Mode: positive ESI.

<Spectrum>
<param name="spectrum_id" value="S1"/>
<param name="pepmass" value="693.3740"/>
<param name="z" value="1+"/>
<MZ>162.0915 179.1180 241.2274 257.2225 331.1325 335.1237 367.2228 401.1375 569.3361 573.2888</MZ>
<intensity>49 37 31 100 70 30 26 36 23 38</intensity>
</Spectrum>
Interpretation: Formula: undetermined. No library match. Eluted at 5.1 min.

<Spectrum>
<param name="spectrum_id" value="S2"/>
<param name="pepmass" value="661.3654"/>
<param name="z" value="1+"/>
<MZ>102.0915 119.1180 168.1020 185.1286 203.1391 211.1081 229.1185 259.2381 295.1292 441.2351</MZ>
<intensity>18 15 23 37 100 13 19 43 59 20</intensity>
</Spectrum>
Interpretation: By mass alone: 119.1180 C5H15N2O+, 102.0915 C5H12NO+. Ranked ion formulas (unconfirmed): C30H53N4O12+, score 0.12. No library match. Eluted at 5.0 min.

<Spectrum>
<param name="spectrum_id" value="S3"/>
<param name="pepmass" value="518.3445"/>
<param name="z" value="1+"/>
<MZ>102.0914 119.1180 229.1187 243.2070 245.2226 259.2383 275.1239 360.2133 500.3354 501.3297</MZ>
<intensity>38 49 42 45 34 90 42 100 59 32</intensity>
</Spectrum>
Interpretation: By mass alone: 119.1180 C5H15N2O+, 102.0914 C5H12NO+. Formula: undetermined. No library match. Eluted at 5.2 min.

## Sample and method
Species: Pedobacter sp. CF074
MS platform: Q Exactive
Study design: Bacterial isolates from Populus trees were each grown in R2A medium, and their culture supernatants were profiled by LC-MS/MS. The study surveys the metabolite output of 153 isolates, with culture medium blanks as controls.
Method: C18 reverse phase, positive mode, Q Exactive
Extract: methanol-water (1:1)
Material: culture supernatant
Medium: R2A
Strain: Pedobacter sp. CF074
Data set: Populus trees 153 microbial isolates
